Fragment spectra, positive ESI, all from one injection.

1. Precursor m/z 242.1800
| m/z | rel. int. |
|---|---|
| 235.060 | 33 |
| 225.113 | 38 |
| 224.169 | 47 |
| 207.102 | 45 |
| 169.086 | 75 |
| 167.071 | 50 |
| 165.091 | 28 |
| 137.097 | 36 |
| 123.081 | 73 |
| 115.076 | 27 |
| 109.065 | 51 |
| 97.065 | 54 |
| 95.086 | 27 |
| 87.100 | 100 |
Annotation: Neutral losses: H2O to 224.169. Formula: undetermined. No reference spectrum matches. Elutes at 10.4 min.

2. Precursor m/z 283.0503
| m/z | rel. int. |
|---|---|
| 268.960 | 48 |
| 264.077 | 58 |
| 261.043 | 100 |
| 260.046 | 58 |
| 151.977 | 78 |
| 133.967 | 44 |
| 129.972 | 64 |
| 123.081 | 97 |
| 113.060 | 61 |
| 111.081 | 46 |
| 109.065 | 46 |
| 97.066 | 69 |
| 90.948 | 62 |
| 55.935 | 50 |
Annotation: By mass alone: 123.081 C8H11O+, 113.060 C6H9O2+, 111.081 C7H11O+, 109.065 C7H9O+, 97.066 C6H9O+. Formula: undetermined. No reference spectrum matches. Elutes at 10.4 min.

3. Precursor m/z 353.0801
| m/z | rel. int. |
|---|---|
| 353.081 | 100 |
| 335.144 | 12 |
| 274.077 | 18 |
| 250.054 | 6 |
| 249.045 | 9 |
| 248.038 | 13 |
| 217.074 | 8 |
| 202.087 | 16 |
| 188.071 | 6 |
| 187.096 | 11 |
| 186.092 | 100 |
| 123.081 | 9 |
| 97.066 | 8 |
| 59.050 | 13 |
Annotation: By mass alone: 123.081 C8H11O+, 97.066 C6H9O+, 59.050 C3H7O+. Formula: undetermined. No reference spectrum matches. Elutes at 10.3 min.

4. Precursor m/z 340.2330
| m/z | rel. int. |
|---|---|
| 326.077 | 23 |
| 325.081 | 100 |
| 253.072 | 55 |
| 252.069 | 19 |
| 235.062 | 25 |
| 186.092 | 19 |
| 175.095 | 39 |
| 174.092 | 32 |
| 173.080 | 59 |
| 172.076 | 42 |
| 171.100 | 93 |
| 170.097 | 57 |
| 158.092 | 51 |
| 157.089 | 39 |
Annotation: Composition C15H34NO7+; not identified further. This scan alone may not settle the call. Elutes at 10.4 min.

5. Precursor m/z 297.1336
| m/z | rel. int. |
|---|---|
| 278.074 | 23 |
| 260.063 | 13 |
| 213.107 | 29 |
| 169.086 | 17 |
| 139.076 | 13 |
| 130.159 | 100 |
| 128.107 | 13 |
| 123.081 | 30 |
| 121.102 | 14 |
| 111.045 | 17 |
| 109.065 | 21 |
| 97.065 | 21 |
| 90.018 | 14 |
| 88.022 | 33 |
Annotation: Neutral losses: C6H8O6 to 121.102. Ion formula probably C15H21O6+. Possibly formed in the source. Some main peaks are unassigned, so the spectrum may be mixed. Elutes at 10.3 min.

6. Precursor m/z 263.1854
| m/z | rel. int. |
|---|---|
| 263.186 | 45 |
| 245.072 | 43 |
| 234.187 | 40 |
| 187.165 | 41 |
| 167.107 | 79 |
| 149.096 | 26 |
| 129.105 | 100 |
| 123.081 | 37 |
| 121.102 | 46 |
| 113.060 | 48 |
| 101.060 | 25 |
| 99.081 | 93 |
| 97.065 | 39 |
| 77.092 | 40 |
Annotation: Ion formula probably C13H27O5+. Confidence 0.66. Elutes at 10.3 min.

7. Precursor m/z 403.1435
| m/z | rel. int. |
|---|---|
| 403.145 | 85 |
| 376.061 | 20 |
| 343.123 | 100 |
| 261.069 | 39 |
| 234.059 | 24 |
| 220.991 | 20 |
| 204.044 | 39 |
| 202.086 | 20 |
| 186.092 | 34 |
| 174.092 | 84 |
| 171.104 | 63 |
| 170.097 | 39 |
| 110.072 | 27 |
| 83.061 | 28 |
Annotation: Neutral losses: C2H4O2 to 343.123. By mass alone: 110.072 C5H8N3+, 83.061 C4H7N2+. Commonly read as 110.072 (histidine immonium), though other structures fit. Formula candidates: C19H23N4O4S+ (score 0.50, explains 92%). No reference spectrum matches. Elutes at 10.4 min.

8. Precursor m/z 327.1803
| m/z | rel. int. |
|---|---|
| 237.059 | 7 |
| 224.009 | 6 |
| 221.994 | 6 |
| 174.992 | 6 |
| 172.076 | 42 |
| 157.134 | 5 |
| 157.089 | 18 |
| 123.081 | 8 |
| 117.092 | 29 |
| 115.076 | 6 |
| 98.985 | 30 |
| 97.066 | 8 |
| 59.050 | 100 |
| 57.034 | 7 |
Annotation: Main product ions: 123.081 C8H11O+, 117.092 C6H13O2+, 115.076 C6H11O2+, 97.066 C6H9O+, 59.050 C3H7O+, 57.034 C3H5O+. Ion formula probably C17H27O6+. Confidence 0.66. Elutes at 10.4 min.

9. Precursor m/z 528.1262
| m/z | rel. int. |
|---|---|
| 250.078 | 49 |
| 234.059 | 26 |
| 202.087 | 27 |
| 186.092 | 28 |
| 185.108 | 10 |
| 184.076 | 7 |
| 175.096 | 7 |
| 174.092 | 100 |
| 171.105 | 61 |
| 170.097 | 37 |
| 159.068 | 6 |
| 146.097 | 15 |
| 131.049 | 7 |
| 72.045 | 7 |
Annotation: By mass alone: 146.097 C10H12N+, 72.045 C3H6NO+. Formula candidates: C25H26N3O6S2+ (score 0.18, explains 100%). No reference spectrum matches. Elutes at 10.3 min.

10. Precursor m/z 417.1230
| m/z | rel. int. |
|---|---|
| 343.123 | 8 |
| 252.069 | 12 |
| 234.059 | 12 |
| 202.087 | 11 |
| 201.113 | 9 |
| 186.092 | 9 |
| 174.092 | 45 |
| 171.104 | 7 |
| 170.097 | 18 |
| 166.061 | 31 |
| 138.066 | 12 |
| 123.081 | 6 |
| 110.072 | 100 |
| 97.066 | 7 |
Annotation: Formula candidates: C19H21N4O5S+ (score 0.67, explains 100%). The first would be C19H20N4O5S as [M+H]+. Under C19H21N4O5S+: assigned ions: 234.059 C12H12NO2S+, 202.087 C12H12NO2+, 186.092 C12H12NO+, 166.061 C7H8N3O2+, 138.066 C6H8N3O+, 110.072 C5H8N3+. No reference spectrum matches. Elutes at 10.3 min.

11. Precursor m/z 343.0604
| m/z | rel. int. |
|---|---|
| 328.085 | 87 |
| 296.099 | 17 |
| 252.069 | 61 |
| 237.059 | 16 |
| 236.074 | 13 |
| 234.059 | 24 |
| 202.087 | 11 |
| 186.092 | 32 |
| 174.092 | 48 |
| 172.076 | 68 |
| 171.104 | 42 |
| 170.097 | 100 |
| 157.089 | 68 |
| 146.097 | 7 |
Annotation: By mass alone: 146.097 C10H12N+. Formula: undetermined. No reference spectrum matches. Elutes at 10.4 min.

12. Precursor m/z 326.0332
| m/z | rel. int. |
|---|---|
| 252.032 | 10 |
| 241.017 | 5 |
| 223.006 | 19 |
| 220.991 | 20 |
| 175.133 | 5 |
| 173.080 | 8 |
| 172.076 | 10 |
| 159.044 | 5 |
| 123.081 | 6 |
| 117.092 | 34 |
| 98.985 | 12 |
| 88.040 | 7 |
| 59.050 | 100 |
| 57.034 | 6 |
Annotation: By mass alone: 123.081 C8H11O+, 117.092 C6H13O2+, 88.040 C3H6NO2+, 59.050 C3H7O+, 57.034 C3H5O+. Formula: undetermined. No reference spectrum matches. Elutes at 10.3 min.

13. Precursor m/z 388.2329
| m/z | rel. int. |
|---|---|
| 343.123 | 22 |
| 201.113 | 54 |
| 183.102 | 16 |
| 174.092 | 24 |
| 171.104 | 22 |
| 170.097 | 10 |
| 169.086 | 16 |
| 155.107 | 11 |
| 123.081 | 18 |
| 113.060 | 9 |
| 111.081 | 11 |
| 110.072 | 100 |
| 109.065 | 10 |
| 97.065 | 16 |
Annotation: By mass alone: 123.081 C8H11O+, 111.081 C7H11O+, 110.072 C5H8N3+, 109.065 C7H9O+, 97.065 C6H9O+. Commonly read as 110.072 (histidine immonium), though other structures fit. Formula: undetermined. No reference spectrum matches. Elutes at 10.3 min.

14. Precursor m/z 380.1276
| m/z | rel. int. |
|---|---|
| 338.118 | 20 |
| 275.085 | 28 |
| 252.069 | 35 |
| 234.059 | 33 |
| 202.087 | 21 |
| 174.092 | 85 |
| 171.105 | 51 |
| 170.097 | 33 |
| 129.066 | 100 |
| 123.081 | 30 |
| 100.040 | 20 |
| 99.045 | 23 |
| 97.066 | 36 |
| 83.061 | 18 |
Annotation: Neutral losses: C2H2O to 338.118. Fragments: 129.066 C5H9N2O2+, 97.066 C6H9O+. Tentatively CN(C)c1cccc2c(S(=O)(=O)NC(CCC(N)=O)C(=O)O)cccc12 or a related isomer (C17H21N3O5S, [M+H]+). Class: Carboxylic acids and derivatives. Confidence 0.51. Elutes at 10.3 min.

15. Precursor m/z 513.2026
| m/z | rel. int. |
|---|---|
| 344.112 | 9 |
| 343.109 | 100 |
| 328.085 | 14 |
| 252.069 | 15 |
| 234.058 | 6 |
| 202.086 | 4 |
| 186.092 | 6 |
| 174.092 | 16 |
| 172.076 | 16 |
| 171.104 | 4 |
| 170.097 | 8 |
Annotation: Formula candidates: C22H33N4O8S+ (score 0.09, explains 93%). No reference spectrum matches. Elutes at 10.4 min.

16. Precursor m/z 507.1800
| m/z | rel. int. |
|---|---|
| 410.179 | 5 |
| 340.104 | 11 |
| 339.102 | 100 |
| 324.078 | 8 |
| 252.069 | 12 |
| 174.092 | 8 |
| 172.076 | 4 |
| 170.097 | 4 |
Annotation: Formula candidates: C24H31N2O8S+ (score 0.32, explains 97%). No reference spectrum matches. Elutes at 10.4 min.

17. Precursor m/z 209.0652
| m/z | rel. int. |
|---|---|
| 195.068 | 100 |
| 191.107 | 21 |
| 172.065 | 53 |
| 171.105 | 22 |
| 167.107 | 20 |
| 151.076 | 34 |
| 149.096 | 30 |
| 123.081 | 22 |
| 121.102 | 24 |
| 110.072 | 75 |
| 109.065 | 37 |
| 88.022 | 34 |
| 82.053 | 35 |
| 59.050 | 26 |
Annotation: By mass alone: 123.081 C8H11O+, 121.102 C9H13+, 110.072 C5H8N3+, 59.050 C3H7O+. Commonly read as 110.072 (histidine immonium), though other structures fit. Formula: undetermined. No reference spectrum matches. Elutes at 10.3 min.

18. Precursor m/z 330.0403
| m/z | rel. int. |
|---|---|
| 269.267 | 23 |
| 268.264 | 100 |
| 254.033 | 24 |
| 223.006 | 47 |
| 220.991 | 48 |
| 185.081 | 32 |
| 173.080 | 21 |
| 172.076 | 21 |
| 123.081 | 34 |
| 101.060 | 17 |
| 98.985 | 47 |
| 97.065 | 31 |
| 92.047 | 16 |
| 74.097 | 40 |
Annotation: By mass alone: 123.081 C8H11O+, 101.060 C5H9O2+, 97.065 C6H9O+, 74.097 C4H12N+. Formula: undetermined. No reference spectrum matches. Elutes at 10.4 min.

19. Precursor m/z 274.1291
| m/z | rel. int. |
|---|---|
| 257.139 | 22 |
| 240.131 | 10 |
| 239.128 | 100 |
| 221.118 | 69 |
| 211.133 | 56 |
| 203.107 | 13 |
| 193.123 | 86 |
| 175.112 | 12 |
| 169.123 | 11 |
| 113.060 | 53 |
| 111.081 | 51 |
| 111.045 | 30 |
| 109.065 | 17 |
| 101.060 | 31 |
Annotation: By mass alone: 113.060 C6H9O2+, 111.081 C7H11O+, 111.045 C6H7O2+, 109.065 C7H9O+, 101.060 C5H9O2+. Formula: undetermined. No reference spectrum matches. Elutes at 10.3 min.

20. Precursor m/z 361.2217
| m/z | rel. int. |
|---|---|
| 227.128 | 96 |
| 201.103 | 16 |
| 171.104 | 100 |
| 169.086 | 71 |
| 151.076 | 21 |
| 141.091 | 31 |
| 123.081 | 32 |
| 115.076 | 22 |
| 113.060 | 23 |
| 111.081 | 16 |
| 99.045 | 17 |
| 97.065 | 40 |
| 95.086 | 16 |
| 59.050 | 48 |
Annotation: By mass alone: 123.081 C8H11O+, 115.076 C6H11O2+, 113.060 C6H9O2+, 97.065 C6H9O+, 59.050 C3H7O+. Formula: undetermined. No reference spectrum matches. Elutes at 10.4 min.

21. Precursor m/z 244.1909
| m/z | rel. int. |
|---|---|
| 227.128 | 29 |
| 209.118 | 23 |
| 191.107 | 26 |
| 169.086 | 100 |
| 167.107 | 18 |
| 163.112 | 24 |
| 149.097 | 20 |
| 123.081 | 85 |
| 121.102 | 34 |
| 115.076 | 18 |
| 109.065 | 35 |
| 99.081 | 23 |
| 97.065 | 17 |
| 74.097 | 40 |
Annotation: Main product ions: 123.081 C8H11O+, 121.102 C9H13+, 109.065 C7H9O+. Composition C13H26NO3+; not identified further. Confidence 0.91. Elutes at 10.3 min.

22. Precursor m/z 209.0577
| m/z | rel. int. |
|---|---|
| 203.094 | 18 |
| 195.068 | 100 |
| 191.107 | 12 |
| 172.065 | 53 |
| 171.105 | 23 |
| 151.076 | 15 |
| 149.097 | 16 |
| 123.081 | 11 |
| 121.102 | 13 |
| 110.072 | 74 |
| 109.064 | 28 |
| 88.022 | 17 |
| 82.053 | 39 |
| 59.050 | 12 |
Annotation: By mass alone: 59.050 C3H7O+. Formula: undetermined. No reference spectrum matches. Elutes at 10.4 min.

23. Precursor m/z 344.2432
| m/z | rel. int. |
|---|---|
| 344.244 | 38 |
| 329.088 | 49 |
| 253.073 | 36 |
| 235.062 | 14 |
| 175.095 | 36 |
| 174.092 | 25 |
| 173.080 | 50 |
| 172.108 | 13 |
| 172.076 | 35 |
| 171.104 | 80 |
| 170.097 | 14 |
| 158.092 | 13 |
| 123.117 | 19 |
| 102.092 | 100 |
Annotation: By mass alone: 123.117 C9H15+, 102.092 C5H12NO+. Formula: undetermined. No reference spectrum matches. Elutes at 10.3 min.

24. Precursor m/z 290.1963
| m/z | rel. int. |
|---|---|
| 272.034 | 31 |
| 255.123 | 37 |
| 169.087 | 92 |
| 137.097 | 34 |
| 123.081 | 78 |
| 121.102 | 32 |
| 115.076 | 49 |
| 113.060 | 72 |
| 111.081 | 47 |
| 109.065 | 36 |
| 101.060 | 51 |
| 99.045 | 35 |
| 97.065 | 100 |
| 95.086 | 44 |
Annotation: Main product ions: 123.081 C8H11O+, 97.065 C6H9O+. C14H28NO5+; most likely C14H24O5 as [M+NH4]+. No structure assigned. Confidence 0.88. Elutes at 10.4 min.

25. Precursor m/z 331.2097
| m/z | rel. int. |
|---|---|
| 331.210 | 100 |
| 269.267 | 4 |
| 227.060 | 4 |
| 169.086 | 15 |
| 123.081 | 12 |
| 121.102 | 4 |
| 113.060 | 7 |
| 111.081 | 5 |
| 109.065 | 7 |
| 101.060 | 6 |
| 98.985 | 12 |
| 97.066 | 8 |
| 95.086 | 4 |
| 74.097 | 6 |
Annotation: By mass alone: 123.081 C8H11O+, 113.060 C6H9O2+, 109.065 C7H9O+, 97.066 C6H9O+, 74.097 C4H12N+. Formula: undetermined. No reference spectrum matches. Elutes at 10.3 min.

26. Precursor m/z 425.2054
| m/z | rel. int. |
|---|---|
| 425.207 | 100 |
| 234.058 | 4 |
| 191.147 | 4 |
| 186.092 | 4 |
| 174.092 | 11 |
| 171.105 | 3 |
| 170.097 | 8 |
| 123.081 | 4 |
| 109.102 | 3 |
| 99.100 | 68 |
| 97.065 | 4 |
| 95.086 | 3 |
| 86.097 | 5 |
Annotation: By mass alone: 123.081 C8H11O+, 97.065 C6H9O+, 86.097 C5H12N+. Formula: undetermined. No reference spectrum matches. Elutes at 10.3 min.

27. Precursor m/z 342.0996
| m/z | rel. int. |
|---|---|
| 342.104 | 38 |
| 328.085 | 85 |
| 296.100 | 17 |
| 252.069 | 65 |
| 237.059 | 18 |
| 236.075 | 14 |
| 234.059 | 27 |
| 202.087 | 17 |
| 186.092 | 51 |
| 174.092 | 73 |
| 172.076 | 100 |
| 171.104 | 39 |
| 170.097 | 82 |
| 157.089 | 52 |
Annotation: Formula: undetermined. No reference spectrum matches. Elutes at 10.3 min.

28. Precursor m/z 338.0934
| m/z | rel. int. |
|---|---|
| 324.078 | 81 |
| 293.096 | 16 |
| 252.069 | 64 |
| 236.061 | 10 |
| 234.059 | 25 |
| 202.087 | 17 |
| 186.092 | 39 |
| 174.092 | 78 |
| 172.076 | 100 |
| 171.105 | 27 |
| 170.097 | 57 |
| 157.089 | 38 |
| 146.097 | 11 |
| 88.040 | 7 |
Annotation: Reads as calcium adduct ion (CaC9H22N4O5S+). Confidence 0.53. Elutes at 10.3 min.

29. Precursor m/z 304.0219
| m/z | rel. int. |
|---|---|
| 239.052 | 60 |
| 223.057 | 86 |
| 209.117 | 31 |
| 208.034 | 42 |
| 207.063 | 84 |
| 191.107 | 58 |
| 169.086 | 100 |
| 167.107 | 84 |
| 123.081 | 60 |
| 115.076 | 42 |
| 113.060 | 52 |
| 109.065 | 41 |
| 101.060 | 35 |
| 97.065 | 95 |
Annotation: By mass alone: 123.081 C8H11O+, 113.060 C6H9O2+, 109.065 C7H9O+, 101.060 C5H9O2+, 97.065 C6H9O+. Formula: undetermined. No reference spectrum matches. Elutes at 10.4 min.

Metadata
Source given for the study: environmental samples
This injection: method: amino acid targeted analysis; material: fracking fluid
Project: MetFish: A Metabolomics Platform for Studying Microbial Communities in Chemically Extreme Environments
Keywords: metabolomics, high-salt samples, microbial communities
